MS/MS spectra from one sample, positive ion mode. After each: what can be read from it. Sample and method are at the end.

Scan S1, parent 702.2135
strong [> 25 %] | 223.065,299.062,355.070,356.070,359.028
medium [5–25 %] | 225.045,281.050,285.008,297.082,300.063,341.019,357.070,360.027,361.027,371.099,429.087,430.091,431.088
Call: Reads as siloxane background ion. Confidence 0.95. RT = 9.5 min

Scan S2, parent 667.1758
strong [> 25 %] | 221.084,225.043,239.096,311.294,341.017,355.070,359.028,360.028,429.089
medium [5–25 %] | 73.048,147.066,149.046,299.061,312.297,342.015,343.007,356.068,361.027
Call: Reads as siloxane background ion. Confidence 0.95. RT = 9.5 min

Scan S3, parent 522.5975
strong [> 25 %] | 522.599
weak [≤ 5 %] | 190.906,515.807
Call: Ion formula probably C36H76N+. This scan alone may not settle the call. RT = 9.7 min

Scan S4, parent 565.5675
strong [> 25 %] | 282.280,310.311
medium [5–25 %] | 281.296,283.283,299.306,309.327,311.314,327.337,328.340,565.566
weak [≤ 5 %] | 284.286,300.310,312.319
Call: [M+H]+ of C36H72N2O2; probably N-[2-(hexadecanoylamino)ethyl]octadecanamide, CCCCCCCCCCCCCCCCCC(=O)NCCNC(=O)CCCCCCCCCCCCCCC or a near isomer. Likely class: Fatty Acyls. Confidence 0.73. RT = 10.1 min.
Candidates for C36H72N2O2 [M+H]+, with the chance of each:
  N-[2-(hexadecanoylamino)ethyl]octadecanamide, CCCCCCCCCCCCCCCCCC(=O)NCCNC(=O)CCCCCCCCCCCCCCC: 73%
  something else: 27%
Peaks:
  565.566 C36H73N2O2+ precursor
  327.337 C20H43N2O+
  310.311 C20H40NO+
  309.327 C20H41N2+
  299.306 C18H39N2O+
  282.280 C18H36NO+
  281.296 C18H37N2+

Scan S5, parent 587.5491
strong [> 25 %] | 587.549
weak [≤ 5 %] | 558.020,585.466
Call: Composition C36H72N2NaO2+; not identified further. This ion alone may not settle the call. RT = 10.1 min

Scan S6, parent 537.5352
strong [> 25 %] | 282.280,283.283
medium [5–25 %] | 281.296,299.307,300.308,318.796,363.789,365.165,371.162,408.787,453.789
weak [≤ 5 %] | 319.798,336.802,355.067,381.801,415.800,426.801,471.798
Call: Tentatively N-[2-(hexadecanoylamino)ethyl]hexadecanamide, CCCCCCCCCCCCCCCC(=O)NCCNC(=O)CCCCCCCCCCCCCCC or a related isomer (C34H68N2O2, [M+H]+). Likely class: Fatty Acyls. Confidence 0.65. RT = 10.1 min.
Candidates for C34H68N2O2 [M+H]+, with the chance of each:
  N-[2-(hexadecanoylamino)ethyl]hexadecanamide, CCCCCCCCCCCCCCCC(=O)NCCNC(=O)CCCCCCCCCCCCCCC: 65%
  something else: 35%
Peaks:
  299.307 C18H39N2O+
  282.280 C18H36NO+
  281.296 C18H37N2+

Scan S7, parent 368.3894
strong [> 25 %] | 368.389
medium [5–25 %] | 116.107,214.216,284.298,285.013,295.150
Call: Ion formula probably C24H50NO+. RT = 10.5 min

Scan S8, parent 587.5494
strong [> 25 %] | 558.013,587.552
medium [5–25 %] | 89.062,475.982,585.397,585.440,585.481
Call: Composition C36H72N2NaO2+; not identified further. This ion alone may not settle the call. RT = 10.5 min

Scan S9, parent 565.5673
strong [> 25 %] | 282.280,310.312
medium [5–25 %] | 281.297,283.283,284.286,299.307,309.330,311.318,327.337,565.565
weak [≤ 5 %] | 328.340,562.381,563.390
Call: [M+H]+ of C36H72N2O2; probably N-[2-(hexadecanoylamino)ethyl]octadecanamide, CCCCCCCCCCCCCCCCCC(=O)NCCNC(=O)CCCCCCCCCCCCCCC or a near isomer. Likely class: Fatty Acyls. Confidence 0.73. RT = 10.5 min.
Candidates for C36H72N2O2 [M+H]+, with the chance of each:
  N-[2-(hexadecanoylamino)ethyl]octadecanamide, CCCCCCCCCCCCCCCCCC(=O)NCCNC(=O)CCCCCCCCCCCCCCC: 73%
  something else: 27%
Peaks:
  565.565 C36H73N2O2+ precursor
  327.337 C20H43N2O+
  310.312 C20H40NO+
  299.307 C18H39N2O+
  282.280 C18H36NO+
  281.297 C18H37N2+

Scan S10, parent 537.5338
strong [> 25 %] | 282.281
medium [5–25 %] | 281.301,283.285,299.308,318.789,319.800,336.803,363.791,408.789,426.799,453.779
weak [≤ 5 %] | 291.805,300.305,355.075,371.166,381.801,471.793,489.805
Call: Tentatively N-[2-(hexadecanoylamino)ethyl]hexadecanamide, CCCCCCCCCCCCCCCC(=O)NCCNC(=O)CCCCCCCCCCCCCCC or a related isomer (C34H68N2O2, [M+H]+). Likely class: Fatty Acyls. Confidence 0.65. RT = 10.7 min.
Candidates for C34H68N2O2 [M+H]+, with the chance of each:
  N-[2-(hexadecanoylamino)ethyl]hexadecanamide, CCCCCCCCCCCCCCCC(=O)NCCNC(=O)CCCCCCCCCCCCCCC: 65%
  something else: 35%
Peaks:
  299.308 C18H39N2O+
  282.281 C18H36NO+

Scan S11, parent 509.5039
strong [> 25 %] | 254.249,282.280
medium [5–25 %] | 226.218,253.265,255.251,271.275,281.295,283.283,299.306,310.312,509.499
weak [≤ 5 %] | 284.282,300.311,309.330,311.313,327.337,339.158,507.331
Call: Tentatively N-[2-(tetradecanoylamino)ethyl]hexadecanamide, CCCCCCCCCCCCCCCC(=O)NCCNC(=O)CCCCCCCCCCCCC or a related isomer (C32H64N2O2, [M+H]+). Likely class: Fatty Acyls. Confidence 0.50. RT = 10.7 min.
Candidates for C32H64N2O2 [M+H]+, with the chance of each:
  N-[2-(tetradecanoylamino)ethyl]hexadecanamide, CCCCCCCCCCCCCCCC(=O)NCCNC(=O)CCCCCCCCCCCCC: 50%
  something else: 50%
Peaks:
  327.337 C20H43N2O+
  310.312 C20H40NO+
  299.306 C18H39N2O+
  282.280 C18H36NO+
  271.275 C16H35N2O+
  254.249 C16H32NO+
  253.265 C16H33N2+
  226.218 C14H28NO+

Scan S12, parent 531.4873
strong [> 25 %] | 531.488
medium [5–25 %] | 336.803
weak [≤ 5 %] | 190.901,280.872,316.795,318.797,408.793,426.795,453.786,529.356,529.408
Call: Composition C32H64N2NaO2+; not identified further. This ion alone may not settle the call. RT = 10.7 min

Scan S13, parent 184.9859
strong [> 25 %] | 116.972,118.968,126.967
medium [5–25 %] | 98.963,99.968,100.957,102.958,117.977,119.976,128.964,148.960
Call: Reads as inorganic or metal-containing ion. Confidence 0.80. RT = 10.8 min

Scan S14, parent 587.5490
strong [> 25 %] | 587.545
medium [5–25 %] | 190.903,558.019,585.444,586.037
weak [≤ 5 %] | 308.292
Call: Reads as inorganic or metal-containing ion. This scan alone may not settle the call. Confidence 0.78. RT = 11.1 min

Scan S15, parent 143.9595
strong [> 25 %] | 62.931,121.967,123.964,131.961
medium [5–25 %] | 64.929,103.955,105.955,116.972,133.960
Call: Reads as inorganic or metal-containing ion. Confidence 0.80. RT = 11.1 min

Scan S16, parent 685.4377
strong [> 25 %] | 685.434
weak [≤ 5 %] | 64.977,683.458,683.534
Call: Composition C42H63NaO4P+; not identified further. This ion alone may not settle the call. RT = 11.3 min

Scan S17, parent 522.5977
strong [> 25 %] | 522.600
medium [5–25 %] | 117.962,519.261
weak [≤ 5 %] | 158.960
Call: Composition C36H76N+; not identified further. RT = 11.4 min

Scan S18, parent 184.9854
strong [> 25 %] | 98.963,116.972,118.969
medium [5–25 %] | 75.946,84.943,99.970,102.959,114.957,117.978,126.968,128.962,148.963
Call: Reads as inorganic or metal-containing ion. Confidence 0.80. RT = 11.5 min

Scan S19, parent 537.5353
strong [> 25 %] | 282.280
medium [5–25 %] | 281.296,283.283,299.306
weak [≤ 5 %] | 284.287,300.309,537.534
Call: Tentatively N-[2-(hexadecanoylamino)ethyl]hexadecanamide, CCCCCCCCCCCCCCCC(=O)NCCNC(=O)CCCCCCCCCCCCCCC or a related isomer (C34H68N2O2, [M+H]+). Confidence 0.68. RT = 11.6 min.
Candidates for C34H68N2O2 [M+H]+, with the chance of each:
  N-[2-(hexadecanoylamino)ethyl]hexadecanamide, CCCCCCCCCCCCCCCC(=O)NCCNC(=O)CCCCCCCCCCCCCCC: 68%
  something else: 32%
Peaks:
  537.534 C34H69N2O2+ precursor
  299.306 C18H39N2O+
  282.280 C18H36NO+
  281.296 C18H37N2+

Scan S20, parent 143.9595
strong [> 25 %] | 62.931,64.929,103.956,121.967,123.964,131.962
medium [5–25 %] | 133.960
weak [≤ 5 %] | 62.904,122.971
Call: Reads as inorganic or metal-containing ion. Confidence 0.80. RT = 11.6 min

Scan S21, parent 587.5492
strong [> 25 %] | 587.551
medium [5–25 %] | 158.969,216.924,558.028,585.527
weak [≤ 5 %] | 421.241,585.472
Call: Reads as inorganic or metal-containing ion. This scan alone may not settle the call. Confidence 0.78. RT = 11.6 min

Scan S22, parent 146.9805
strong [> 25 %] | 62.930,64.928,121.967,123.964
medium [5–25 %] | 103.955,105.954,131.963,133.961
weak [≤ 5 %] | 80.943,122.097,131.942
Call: Reads as inorganic or metal-containing ion. Confidence 0.80. RT = 11.7 min

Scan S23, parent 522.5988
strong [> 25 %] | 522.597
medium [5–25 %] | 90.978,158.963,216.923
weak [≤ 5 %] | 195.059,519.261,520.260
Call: Reads as inorganic or metal-containing ion. Confidence 0.80. RT = 11.9 min

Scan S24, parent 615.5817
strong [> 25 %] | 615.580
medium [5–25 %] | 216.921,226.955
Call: Reads as inorganic or metal-containing ion. This scan alone may not settle the call. Confidence 0.78. RT = 12.0 min

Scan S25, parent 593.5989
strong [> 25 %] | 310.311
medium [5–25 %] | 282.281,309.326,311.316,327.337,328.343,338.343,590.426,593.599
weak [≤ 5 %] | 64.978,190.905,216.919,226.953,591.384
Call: Ion formula probably C38H77N2O2+. The call may need more than this one scan. Confidence 0.78. RT = 12.0 min.
Candidates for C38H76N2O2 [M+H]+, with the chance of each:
  CCCCCCCCCCCCCCCCCC(=O)NCCNC(=O)CCCCCCCCCCCCCCCCC: 47%
  something else: 53%
Peaks:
  593.599 C38H77N2O2+ precursor
  338.343 C22H44NO+
  327.337 C20H43N2O+
  310.311 C20H40NO+
  282.281 C18H36NO+

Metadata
Sample origin: Acinonyx jubatus
Acquired on: maXis
Preparation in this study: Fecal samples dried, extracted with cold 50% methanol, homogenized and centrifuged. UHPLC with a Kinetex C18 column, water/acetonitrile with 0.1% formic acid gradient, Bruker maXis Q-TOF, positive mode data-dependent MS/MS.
Extract: 50% methanol
Material: feces
Method: C18 UHPLC, maXis Q-TOF, positive mode
Treatment: diet transition phase 2
Dataset: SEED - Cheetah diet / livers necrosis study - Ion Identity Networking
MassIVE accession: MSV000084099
